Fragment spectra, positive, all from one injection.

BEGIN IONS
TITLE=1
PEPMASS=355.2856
83.0842 9
85.0639 4 C5H9O+
95.0835 5
97.0991 5
121.0997 5
123.1163 9 C9H15+
135.1194 5
137.0964 4 C9H13O+
137.1323 5 C10H17+
147.1125 5
149.1298 6
165.1619 17
218.0227 4
245.2282 38
246.2240 7
252.3095 5
263.2379 100 C18H31O+ loss of C3H8O3
264.2424 9
337.2753 46 C21H37O3+ loss of H2O
338.2860 7
355.2849 57 C21H39O4+ precursor
END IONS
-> Likely the lipid MG 18:2 (C21H38O4, [M+H]+). (p = 0.88). RT 8.7 min.

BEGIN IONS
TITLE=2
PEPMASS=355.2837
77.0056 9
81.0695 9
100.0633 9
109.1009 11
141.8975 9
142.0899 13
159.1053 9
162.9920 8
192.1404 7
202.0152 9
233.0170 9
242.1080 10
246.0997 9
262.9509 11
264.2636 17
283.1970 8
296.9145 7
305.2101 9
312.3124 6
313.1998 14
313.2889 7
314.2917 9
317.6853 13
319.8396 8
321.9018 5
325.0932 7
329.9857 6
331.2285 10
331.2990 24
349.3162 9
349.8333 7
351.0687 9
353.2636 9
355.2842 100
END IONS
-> The ion is C21H39O4+. This scan alone may not settle the call. RT 8.6 min.

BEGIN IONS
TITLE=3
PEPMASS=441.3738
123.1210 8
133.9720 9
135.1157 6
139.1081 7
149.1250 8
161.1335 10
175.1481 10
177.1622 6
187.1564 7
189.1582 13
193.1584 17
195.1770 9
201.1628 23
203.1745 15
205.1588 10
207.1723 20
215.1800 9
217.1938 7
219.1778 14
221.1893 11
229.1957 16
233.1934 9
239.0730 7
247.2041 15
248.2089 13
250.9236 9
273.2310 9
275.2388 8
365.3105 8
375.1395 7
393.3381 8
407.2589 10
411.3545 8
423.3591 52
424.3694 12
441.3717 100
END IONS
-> The ion is C30H49O2+. RT 8.3 min.

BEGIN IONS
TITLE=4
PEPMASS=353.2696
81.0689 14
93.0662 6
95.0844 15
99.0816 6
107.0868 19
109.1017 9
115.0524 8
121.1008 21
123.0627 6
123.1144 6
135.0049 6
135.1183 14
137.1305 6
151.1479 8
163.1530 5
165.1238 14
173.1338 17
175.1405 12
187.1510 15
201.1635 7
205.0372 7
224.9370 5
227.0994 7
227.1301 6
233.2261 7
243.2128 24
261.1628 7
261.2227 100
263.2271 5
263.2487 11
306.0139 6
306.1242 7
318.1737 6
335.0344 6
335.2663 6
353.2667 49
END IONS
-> Tentatively the lipid MG 18:3 (C21H36O4, [M+H]+). RT 8.2 min.

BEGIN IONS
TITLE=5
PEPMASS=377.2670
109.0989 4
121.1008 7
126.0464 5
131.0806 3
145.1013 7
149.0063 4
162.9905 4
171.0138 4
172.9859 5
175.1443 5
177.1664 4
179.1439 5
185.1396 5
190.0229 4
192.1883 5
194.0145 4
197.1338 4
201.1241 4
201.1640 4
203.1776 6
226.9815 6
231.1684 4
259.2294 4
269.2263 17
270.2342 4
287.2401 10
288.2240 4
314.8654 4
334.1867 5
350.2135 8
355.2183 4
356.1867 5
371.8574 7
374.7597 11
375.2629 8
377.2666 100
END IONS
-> The ion is C21H38NaO4+. This ion alone may not settle the call. RT 8.7 min.

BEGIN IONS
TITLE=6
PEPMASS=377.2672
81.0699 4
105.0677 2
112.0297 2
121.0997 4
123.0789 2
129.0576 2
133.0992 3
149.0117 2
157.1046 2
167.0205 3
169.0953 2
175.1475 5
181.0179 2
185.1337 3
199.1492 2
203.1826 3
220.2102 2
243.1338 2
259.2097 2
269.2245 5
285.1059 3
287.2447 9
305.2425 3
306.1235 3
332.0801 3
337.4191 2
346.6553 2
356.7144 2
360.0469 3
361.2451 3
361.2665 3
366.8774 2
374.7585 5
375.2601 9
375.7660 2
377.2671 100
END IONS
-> The ion is C21H38NaO4+. This ion alone may not settle the call. RT 8.7 min.

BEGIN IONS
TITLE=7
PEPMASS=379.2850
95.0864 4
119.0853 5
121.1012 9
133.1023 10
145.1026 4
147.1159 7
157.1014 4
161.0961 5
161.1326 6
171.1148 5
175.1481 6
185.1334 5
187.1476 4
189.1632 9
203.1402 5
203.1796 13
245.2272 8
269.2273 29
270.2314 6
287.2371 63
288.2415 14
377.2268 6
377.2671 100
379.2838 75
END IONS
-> The ion is C23H39O4+. RT 8.8 min.

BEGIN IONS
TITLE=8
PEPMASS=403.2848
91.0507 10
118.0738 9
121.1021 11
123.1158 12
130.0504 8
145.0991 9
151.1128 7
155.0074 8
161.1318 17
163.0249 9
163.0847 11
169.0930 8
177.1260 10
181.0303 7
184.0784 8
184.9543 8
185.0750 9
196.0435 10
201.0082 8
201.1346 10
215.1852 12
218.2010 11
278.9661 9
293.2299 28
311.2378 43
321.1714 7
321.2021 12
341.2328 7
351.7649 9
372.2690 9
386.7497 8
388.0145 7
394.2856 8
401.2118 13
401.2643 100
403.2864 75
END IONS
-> The ion is C25H39O4+. This scan alone may not settle the call. RT 8.7 min.

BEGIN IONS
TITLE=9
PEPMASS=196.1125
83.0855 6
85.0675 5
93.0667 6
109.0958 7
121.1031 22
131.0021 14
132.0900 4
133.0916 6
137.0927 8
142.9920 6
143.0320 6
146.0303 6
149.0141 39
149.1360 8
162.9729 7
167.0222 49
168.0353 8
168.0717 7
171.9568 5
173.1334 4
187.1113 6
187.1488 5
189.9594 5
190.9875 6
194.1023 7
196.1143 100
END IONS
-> Unassigned. RT 8.2 min.

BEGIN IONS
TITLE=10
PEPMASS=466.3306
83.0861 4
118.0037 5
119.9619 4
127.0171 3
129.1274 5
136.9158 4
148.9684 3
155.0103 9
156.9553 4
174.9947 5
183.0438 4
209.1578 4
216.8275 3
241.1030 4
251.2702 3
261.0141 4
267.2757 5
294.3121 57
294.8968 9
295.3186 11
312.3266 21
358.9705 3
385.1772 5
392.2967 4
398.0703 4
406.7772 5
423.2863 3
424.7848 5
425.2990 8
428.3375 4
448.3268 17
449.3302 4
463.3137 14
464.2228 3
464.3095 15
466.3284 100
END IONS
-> Tentative composition C23H49NO6P+. RT 8.3 min.

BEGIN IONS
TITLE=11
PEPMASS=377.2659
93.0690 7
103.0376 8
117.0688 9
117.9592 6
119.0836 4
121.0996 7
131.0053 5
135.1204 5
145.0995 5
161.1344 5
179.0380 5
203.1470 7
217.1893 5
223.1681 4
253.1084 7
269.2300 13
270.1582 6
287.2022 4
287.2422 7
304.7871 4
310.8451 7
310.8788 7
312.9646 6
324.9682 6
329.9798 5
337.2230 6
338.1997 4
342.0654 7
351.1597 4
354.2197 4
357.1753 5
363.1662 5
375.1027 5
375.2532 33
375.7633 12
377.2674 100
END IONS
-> The ion is C21H38NaO4+. This ion alone may not settle the call. RT 8.7 min.

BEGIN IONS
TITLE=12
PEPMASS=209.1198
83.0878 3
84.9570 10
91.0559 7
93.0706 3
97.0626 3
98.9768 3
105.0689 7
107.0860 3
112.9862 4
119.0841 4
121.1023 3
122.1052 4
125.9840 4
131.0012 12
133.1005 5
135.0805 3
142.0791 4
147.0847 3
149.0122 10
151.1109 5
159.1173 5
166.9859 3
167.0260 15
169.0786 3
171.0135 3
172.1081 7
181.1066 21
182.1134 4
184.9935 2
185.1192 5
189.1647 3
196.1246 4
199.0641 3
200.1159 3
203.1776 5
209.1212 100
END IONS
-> By mass alone: 159.1173 C12H15+, 93.0706 C7H9+. RT 8.8 min.

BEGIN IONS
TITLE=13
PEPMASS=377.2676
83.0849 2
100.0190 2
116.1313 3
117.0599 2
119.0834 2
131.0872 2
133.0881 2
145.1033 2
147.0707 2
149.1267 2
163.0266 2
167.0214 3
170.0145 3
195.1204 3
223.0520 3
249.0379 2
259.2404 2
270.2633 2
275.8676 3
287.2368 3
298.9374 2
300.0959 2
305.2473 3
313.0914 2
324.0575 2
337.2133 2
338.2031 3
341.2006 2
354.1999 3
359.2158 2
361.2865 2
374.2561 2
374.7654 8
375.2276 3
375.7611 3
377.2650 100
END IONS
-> The ion is C21H38NaO4+. This ion alone may not settle the call. RT 8.7 min.

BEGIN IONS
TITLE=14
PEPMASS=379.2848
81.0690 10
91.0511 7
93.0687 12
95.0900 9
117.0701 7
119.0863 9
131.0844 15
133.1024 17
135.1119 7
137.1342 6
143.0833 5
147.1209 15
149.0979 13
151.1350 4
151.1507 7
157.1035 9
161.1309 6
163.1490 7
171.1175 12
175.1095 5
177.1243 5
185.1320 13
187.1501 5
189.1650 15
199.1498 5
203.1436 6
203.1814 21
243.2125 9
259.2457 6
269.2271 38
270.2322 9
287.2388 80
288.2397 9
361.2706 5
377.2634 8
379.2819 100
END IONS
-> The ion is C23H39O4+. This scan alone may not settle the call. RT 8.8 min.

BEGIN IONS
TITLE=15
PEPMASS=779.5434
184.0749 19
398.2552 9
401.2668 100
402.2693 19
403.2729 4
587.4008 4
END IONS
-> Tentatively the lipid MG 20:4 (C23H38O4, [2M+Na]+). This ion alone may not settle the call. (p = 0.53). RT 8.8 min.

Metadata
Organism: Mus musculus
Mass spectrometer: maXis
Treatment: control with PIC
Material: small intestine
Project: CalTech murine model autism study
